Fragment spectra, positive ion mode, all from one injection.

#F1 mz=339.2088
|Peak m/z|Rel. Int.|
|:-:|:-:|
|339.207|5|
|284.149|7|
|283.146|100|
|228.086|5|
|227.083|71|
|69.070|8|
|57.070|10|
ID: Candidate ion formulas, none certain: C20H32ClO2+ (score 0.09, explains 69%). Losses from the precursor: C4H8 to 283.146. Fragments with one fitting formula: 69.070 C5H9+, 57.070 C4H9+. tR 6.7 min.

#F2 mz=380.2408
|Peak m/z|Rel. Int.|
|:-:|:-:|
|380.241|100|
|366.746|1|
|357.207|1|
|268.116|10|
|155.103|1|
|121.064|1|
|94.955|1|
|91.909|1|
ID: Best ion formula, uncertain: C19H35NNaO5+. tR 6.7 min.
Annotated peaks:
380.241 C19H35NNaO5+ precursor
268.116 C11H19NNaO5+
121.064 C8H9O+

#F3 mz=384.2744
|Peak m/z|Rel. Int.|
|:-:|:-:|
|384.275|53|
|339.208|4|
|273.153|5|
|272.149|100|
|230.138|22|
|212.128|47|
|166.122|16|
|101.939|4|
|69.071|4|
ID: Best ion formula, uncertain: C21H38NO5+. tR 6.8 min.
Annotated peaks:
384.275 C21H38NO5+ precursor
272.149 C13H22NO5+
230.138 C11H20NO4+
212.128 C11H18NO3+
166.122 C10H16NO+

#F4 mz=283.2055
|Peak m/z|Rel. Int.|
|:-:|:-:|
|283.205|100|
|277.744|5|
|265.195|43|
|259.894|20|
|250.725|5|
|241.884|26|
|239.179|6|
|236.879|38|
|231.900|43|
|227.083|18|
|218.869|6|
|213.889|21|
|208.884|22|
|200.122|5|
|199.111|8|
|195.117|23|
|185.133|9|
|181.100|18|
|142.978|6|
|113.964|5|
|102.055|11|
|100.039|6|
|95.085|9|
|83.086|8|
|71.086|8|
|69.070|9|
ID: Ion formula C20H27O+; adduct and structure open. This scan alone may not settle the call. Much of the strong signal is not assigned to this ion. tR 6.8 min.

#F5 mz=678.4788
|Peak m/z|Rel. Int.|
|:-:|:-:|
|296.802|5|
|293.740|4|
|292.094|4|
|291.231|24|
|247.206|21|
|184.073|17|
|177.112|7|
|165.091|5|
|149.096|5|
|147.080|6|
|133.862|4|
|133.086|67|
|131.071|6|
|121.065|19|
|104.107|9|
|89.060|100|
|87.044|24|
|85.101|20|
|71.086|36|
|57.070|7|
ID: Tentatively CC(C)CCCCCCc1ccc(OCCOCCOCCOCCOCCOCCOCCOCCOCCOCCO)cc1 or a related isomer (C35H64O11, [M+NH4]+). Likely class: Phenol ethers. tR 6.8 min.
Annotated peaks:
291.231 C19H31O2+
247.206 C17H27O+
184.073 C9H12O4+•
177.112 C8H17O4+
165.091 C10H13O2+
149.096 C10H13O+
147.080 C10H11O+
133.086 C6H13O3+
131.071 C6H11O3+
121.065 C8H9O+
89.060 C4H9O2+
87.044 C4H7O2+
85.101 C6H13+
71.086 C5H11+
57.070 C4H9+
Structure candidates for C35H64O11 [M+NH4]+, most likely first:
0.29 CCCCCCCCCc1ccc(OCCOCCOCCOCCOCCOCCOCCOCCOCCOCCO)cc1
0.14 CCCCCCC(C)(C)c1ccc(OCCOCCOCCOCCOCCOCCOCCOCCOCCOCCO)cc1
0.06 CC(C)C(C)CC(C)(C)c1ccc(OCCOCCOCCOCCOCCOCCOCCOCCOCCOCCO)cc1
0.03 CC(C)CCCCCCc1ccc(OCCOCCOCCOCCOCCOCCOCCOCCOCCOCCO)cc1
0.48 other

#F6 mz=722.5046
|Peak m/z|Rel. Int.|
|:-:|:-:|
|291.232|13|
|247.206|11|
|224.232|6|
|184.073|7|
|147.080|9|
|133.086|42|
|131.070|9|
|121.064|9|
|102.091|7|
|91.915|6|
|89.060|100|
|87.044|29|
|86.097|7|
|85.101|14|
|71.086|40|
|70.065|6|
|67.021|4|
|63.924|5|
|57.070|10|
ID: Tentatively CCCCCCCCCc1ccc(OCCOCCOCCOCCOCCOCCOCCOCCOCCOCCOCCO)cc1 or a related isomer (C37H68O12, [M+NH4]+). Likely class: Phenol ethers. tR 6.8 min.
Annotated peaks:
291.232 C19H31O2+
247.206 C17H27O+
147.080 C10H11O+
133.086 C6H13O3+
131.070 C6H11O3+
121.064 C8H9O+
89.060 C4H9O2+
87.044 C4H7O2+
85.101 C6H13+
71.086 C5H11+
57.070 C4H9+
Structure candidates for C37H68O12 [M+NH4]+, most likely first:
0.37 CCCCCCCCCc1ccc(OCCOCCOCCOCCOCCOCCOCCOCCOCCOCCOCCO)cc1
0.11 CCCCCCC(C)(C)c1ccc(OCCOCCOCCOCCOCCOCCOCCOCCOCCOCCOCCO)cc1
0.06 CCC(C)CCC(CC)c1ccc(OCCOCCOCCOCCOCCOCCOCCOCCOCCOCCOCCO)cc1
0.46 other

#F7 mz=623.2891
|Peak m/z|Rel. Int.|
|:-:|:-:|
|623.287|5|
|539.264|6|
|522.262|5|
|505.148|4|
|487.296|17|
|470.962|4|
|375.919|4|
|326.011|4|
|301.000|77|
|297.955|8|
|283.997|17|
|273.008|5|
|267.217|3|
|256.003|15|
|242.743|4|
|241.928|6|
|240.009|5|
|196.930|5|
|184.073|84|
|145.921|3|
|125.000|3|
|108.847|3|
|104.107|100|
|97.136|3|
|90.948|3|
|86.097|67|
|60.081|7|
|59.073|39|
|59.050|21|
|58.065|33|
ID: Fragments with one fitting formula: 104.107 C5H14NO+, 86.097 C5H12N+, 60.081 C3H10N+, 59.050 C3H7O+, 58.065 C3H8N+. tR 6.8 min.

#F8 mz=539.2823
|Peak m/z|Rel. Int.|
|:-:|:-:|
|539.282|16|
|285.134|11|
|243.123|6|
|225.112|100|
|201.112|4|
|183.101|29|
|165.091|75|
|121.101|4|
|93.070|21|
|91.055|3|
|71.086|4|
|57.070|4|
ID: C26H44NaO10+; most likely C26H44O10 as [M+Na]+. No structure assigned. tR 6.9 min.
Annotated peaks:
539.282 C26H44NaO10+ precursor
285.134 C14H21O6+
243.123 C12H19O5+
225.112 C12H17O4+
201.112 C10H17O4+
183.101 C10H15O3+
165.091 C10H13O2+
121.101 C9H13+
93.070 C7H9+
71.086 C5H11+
57.070 C4H9+

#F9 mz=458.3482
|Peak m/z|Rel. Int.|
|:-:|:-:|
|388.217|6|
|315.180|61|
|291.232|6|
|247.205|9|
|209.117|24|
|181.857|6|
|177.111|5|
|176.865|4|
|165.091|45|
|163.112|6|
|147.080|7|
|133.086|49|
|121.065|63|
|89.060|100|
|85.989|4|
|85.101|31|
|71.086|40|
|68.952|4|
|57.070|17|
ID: Tentatively CCCCCCCCCc1ccc(OCCOCCOCCOCCOCCO)cc1 or a related isomer (C25H44O6, [M+NH4]+). Likely class: Benzene and substituted derivatives. tR 6.9 min.
Annotated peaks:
315.180 C16H27O6+
247.205 C17H27O+
209.117 C12H17O3+
165.091 C10H13O2+
163.112 C11H15O+
147.080 C10H11O+
121.065 C8H9O+
85.101 C6H13+
71.086 C5H11+
57.070 C4H9+
Structure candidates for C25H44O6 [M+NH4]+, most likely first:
0.28 CCCCCCC(C)(C)c1ccc(OCCOCCOCCOCCOCCO)cc1
0.14 CCCCCCCCCc1ccc(OCCOCCOCCOCCOCCO)cc1
0.58 other

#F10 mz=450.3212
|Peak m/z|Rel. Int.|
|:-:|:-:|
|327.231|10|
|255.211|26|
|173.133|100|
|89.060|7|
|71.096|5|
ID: Likely CC(C)c1ccc2c(c1)CCC1C(C)(C(=O)OCCOCCOCCO)CCCC21C (C26H40O5, [M+NH4]+). Likely class: Prenol lipids. tR 7.0 min.
Annotated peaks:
255.211 C19H27+
173.133 C13H17+
Structure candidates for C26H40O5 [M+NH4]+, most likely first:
0.74 CC(C)c1ccc2c(c1)CCC1C(C)(C(=O)OCCOCCOCCO)CCCC21C
0.26 other

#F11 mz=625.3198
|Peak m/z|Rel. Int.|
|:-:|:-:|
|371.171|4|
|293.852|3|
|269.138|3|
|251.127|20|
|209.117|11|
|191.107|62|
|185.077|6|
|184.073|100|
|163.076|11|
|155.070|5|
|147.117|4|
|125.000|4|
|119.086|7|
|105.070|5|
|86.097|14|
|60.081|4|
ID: Fragments with one fitting formula: 119.086 C9H11+, 86.097 C5H12N+. tR 7.0 min.

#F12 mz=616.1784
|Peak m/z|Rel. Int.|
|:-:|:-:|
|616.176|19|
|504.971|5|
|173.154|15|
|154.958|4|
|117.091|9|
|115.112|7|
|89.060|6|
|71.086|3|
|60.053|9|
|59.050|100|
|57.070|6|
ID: Candidate ion formulas, none certain: C31H31NNaO11+ (score 0.21, explains 84%). Fragments with one fitting formula: 173.154 C10H21O2+, 117.091 C6H13O2+, 115.112 C7H15O+, 89.060 C4H9O2+, 59.050 C3H7O+, 57.070 C4H9+. tR 7.0 min.

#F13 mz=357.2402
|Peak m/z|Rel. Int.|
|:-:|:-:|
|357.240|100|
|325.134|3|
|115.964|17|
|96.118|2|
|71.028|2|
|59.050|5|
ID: Best ion formula, uncertain: C18H38KO4+. This ion alone may not settle the call. tR 7.1 min.

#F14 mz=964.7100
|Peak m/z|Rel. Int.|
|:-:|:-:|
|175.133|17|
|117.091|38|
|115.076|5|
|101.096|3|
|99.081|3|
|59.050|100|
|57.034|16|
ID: Likely CC(O)COC(C)COC(C)COC(C)COC(C)COC(C)COC(C)COC(C)COC(C)COC(C)COC(C)COC(C)COC(C)COC(C)COC(C)COC(C)CO (C48H98O17, [M+NH4]+). Likely class: Organooxygen compounds. tR 7.1 min.
Annotated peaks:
175.133 C9H19O3+
117.091 C6H13O2+
115.076 C6H11O2+
59.050 C3H7O+
57.034 C3H5O+
Structure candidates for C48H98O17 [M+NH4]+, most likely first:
0.74 CC(O)COC(C)COC(C)COC(C)COC(C)COC(C)COC(C)COC(C)COC(C)COC(C)COC(C)COC(C)COC(C)COC(C)COC(C)COC(C)CO
0.26 other

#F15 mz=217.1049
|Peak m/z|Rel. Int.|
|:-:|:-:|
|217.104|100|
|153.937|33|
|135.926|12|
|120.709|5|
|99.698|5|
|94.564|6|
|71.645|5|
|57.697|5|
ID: Reads as inorganic or metal-containing ion. This scan alone may not settle the call. tR 7.2 min.

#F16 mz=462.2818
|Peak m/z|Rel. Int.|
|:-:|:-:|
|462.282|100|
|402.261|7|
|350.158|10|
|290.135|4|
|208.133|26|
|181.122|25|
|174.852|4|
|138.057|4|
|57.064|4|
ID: Best ion formula, uncertain: C24H41NNaO6+. tR 7.2 min.
Annotated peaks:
462.282 C24H41NNaO6+ precursor
402.261 C22H37NNaO4+ (loss of C2H4O2)
350.158 C16H25NNaO6+
208.133 C12H18NO2+
181.122 C11H17O2+

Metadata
Organism: Mus musculus
Mass spectrometer: Q Exactive
Study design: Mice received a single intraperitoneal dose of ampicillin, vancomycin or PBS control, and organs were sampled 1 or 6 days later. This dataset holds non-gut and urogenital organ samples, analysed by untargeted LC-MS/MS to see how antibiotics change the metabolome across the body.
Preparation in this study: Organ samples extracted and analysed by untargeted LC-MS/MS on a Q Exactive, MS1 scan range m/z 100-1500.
Material: blood
Sex: female
Dataset: ABX 3D Mouse Plates 22-28
